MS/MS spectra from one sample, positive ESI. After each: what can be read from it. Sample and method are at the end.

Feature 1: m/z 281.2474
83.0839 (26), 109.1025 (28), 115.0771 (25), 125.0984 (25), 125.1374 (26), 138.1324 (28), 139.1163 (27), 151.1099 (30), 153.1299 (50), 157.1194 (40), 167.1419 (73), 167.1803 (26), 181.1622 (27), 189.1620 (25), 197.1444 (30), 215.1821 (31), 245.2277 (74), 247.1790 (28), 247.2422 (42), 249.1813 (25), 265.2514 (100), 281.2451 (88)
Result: Ion formula C18H33O2+; adduct and structure open. RT 6.5 min.

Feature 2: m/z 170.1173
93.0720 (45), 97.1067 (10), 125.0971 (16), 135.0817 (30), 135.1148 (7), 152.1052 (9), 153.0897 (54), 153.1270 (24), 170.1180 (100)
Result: Ion formula C9H16NO2+; adduct and structure open. RT 6.6 min.

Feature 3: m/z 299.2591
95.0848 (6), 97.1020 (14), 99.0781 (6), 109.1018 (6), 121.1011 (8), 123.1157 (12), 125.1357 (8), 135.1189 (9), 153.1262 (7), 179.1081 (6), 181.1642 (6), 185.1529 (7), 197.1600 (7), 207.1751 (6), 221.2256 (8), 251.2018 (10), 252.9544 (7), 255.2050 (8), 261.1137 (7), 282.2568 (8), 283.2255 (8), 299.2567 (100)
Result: Best ion formula, uncertain: C18H35O3+. RT 6.6 min.

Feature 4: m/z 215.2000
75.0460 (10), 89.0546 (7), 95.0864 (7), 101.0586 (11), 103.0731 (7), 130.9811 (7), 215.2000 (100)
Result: Likely formula C13H26O2 ([M+H]+, ion C13H27O2+). RT 6.6 min.

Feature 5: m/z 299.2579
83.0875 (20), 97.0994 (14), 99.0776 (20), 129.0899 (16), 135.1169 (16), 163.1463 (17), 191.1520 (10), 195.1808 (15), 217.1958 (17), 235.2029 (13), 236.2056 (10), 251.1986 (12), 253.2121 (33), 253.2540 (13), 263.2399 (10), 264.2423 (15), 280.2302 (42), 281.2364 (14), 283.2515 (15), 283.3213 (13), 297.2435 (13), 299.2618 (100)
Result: Precursor loses CH2O2 to 253.2540. RT 6.6 min.

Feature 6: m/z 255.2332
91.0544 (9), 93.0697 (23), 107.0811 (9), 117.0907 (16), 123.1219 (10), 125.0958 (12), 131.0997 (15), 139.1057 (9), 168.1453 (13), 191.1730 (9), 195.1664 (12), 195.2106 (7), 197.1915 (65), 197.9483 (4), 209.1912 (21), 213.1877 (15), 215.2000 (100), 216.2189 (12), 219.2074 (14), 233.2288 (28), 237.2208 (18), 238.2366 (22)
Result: Ion formula C16H31O2+; adduct and structure open. This scan alone may not settle the call. RT 6.6 min.

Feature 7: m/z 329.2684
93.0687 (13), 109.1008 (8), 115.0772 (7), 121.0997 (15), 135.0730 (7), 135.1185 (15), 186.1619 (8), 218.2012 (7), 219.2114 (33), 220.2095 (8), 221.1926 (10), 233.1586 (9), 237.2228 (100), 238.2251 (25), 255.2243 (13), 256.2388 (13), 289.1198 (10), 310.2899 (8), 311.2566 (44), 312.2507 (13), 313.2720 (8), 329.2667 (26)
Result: Likely the lipid MG 16:1 (C19H36O4, [M+H]+). RT 6.6 min.
Peaks:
m/z 329.2667 C19H37O4+ (precursor)
m/z 311.2566 C19H35O3+ (H2O lost)
m/z 237.2228 C16H29O+ (C3H8O3 lost)
m/z 219.2114 C16H27+
m/z 121.0997 C9H13+
m/z 109.1008 C8H13+
m/z 93.0687 C7H9+

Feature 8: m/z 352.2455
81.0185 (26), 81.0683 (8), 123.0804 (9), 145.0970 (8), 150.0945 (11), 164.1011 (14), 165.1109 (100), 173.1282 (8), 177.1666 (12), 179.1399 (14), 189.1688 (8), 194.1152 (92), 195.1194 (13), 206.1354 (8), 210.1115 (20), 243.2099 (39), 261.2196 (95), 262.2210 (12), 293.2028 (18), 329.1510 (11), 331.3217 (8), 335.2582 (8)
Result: Ranked ion formulas (unconfirmed): C18H35NNaO4+, score 0.09. RT 6.6 min.

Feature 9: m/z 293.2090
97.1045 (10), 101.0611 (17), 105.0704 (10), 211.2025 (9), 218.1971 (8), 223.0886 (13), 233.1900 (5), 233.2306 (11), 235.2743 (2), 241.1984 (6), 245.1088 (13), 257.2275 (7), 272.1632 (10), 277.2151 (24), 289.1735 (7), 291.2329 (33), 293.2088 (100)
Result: Ion formula C16H30NaO3+; adduct and structure open. Another ion of the same compound would help confirm this. RT 6.7 min.

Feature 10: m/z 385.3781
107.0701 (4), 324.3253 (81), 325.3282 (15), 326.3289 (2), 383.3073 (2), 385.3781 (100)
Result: Likely formula C23H48N2O2 ([M+H]+, ion C23H49N2O2+). RT 6.7 min.
Peaks:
m/z 385.3781 C23H49N2O2+ (precursor)
m/z 324.3253 C21H42NO+ (C2H7NO lost)
Chance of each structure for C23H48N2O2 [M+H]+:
N,N-dimethyl-3-(octadecanoylamino)propan-1-amine oxide, CCCCCCCCCCCCCCCCCC(=O)NCCC[N+](C)(C)[O-], p=0.49
not listed, p=0.51

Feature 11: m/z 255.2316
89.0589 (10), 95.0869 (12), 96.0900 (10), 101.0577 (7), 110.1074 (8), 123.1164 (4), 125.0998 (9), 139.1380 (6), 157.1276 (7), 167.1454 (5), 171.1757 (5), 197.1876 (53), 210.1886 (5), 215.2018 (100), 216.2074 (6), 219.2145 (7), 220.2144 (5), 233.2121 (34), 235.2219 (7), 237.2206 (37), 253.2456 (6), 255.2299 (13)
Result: Likely formula C16H30O2 ([M+H]+, ion C16H31O2+). This scan alone may not settle the call. RT 6.7 min.
Peaks:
m/z 255.2299 C16H31O2+ (precursor)
m/z 237.2206 C16H29O+ (H2O lost)
m/z 215.2018 C13H27O2+ (C3H4 lost)
m/z 123.1164 C9H15+

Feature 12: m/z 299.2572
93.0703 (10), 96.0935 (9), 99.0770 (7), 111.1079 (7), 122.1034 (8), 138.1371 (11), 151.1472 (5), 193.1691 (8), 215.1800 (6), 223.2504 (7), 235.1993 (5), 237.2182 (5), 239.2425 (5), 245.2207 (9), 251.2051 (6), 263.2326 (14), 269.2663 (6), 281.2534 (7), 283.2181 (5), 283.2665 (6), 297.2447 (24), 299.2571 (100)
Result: Likely formula C18H34O3 ([M+H]+, ion C18H35O3+). RT 6.7 min.

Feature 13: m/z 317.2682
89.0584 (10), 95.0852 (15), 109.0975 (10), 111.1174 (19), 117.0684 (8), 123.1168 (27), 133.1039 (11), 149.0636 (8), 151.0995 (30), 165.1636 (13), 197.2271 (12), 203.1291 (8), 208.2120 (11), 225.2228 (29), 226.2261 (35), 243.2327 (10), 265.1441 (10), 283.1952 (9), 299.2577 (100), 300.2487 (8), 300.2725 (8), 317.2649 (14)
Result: Tentatively the lipid MG 15:0 (C18H36O4, [M+H]+). RT 6.7 min.
Peaks:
m/z 317.2649 C18H37O4+ (precursor)
m/z 299.2577 C18H35O3+ (H2O lost)
m/z 243.2327 C15H31O2+ (C3H6O2 lost)
m/z 225.2228 C15H29O+ (C3H8O3 lost)
m/z 203.1291 C10H19O4+
m/z 197.2271 C14H29+
m/z 165.1636 C12H21+
m/z 123.1168 C9H15+
m/z 117.0684 C9H9+
m/z 111.1174 C8H15+
m/z 95.0852 C7H11+

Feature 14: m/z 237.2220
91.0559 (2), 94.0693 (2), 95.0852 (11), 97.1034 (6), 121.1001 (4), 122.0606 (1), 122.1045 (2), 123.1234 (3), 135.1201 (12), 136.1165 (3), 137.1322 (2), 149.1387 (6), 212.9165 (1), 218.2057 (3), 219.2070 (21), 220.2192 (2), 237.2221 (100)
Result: Likely formula C16H28O ([M+H]+, ion C16H29O+). RT 6.7 min.

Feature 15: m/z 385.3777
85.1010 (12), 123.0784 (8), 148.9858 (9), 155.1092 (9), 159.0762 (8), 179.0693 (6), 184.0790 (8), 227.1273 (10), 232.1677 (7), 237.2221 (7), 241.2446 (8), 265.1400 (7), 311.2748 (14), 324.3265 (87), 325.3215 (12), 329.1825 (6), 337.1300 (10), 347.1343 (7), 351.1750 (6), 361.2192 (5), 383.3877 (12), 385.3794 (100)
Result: Best ion formula, uncertain: C23H49N2O2+. This scan alone may not settle the call. RT 6.8 min.
Peaks:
m/z 385.3794 C23H49N2O2+ (precursor)
m/z 325.3215 C20H41N2O+ (C3H8O lost)
m/z 324.3265 C21H42NO+ (C2H7NO lost)
m/z 85.1010 C6H13+
Chance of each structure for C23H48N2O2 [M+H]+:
N,N-dimethyl-3-(octadecanoylamino)propan-1-amine oxide, CCCCCCCCCCCCCCCCCC(=O)NCCC[N+](C)(C)[O-], p=0.31
not listed, p=0.69

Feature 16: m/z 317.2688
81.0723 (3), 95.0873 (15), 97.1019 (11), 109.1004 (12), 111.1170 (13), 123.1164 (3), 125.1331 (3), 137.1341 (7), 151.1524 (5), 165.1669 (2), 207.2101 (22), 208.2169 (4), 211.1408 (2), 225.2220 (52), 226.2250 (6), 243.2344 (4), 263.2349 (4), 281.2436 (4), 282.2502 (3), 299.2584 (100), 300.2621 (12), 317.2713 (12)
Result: Likely the lipid MG 15:0 (C18H36O4, [M+H]+). RT 6.8 min.
Peaks:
m/z 317.2713 C18H37O4+ (precursor)
m/z 299.2584 C18H35O3+ (H2O lost)
m/z 225.2220 C15H29O+ (C3H8O3 lost)
m/z 207.2101 C15H27+
m/z 111.1170 C8H15+
m/z 109.1004 C8H13+
m/z 97.1019 C7H13+

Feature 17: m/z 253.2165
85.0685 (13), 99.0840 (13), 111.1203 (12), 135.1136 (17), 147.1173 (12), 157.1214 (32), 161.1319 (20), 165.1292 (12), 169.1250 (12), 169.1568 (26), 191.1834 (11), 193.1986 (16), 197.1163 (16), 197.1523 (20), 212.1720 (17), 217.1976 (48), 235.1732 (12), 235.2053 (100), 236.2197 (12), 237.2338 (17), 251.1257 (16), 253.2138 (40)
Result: Likely formula C16H28O2 ([M+H]+, ion C16H29O2+). Some main peaks are unassigned, so the spectrum may be mixed. RT 6.8 min.

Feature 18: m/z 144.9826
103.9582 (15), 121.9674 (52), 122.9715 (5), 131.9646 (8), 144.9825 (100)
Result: Best ion formula, uncertain: C5H2N2NaS+. This scan alone may not settle the call. RT 6.8 min.

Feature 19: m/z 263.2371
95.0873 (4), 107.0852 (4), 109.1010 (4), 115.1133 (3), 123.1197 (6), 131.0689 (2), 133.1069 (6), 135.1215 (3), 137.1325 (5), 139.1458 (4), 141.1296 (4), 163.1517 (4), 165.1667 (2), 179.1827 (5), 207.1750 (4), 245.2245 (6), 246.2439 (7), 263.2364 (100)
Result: Ion formula C18H31O+; adduct and structure open. RT 6.8 min.

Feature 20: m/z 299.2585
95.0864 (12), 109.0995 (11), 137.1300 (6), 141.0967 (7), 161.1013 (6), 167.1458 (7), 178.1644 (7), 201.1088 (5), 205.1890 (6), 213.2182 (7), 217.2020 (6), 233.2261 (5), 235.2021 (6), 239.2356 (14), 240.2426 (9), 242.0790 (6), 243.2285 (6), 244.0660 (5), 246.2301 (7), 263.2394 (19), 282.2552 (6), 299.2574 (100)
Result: Best ion formula, uncertain: C18H35O3+. Possibly formed in the source. RT 6.8 min.

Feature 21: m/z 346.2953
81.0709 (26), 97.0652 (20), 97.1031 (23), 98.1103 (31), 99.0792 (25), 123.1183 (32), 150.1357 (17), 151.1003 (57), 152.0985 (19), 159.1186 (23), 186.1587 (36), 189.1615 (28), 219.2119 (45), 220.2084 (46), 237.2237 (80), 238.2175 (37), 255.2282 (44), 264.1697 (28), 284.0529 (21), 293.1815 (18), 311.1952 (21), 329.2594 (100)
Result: Ion formula C19H40NO4+; adduct and structure open. Another ion of the same compound would help confirm this. Some main peaks are unassigned, so the spectrum may be mixed. RT 6.8 min.

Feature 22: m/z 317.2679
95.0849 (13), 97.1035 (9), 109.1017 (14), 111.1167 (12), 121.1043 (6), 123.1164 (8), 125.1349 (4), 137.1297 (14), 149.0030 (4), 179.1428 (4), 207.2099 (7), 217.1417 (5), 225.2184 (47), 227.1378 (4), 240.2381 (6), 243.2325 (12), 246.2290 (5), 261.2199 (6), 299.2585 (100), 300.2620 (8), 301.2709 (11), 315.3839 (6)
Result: Likely the lipid MG 15:0 (C18H36O4, [M+H]+). RT 6.9 min.
Peaks:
m/z 299.2585 C18H35O3+ (H2O lost)
m/z 243.2325 C15H31O2+ (C3H6O2 lost)
m/z 217.1417 C11H21O4+
m/z 207.2099 C15H27+
m/z 123.1164 C9H15+
m/z 111.1167 C8H15+
m/z 109.1017 C8H13+
m/z 95.0849 C7H11+

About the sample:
Organism or sample type: Homo sapiens
Instrument: maXis
Preparation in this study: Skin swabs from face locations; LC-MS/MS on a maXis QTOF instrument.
Time: day 14, 4 hours after use
Material: facial skin swab
Treatment: Colgate facial cleanser
Project: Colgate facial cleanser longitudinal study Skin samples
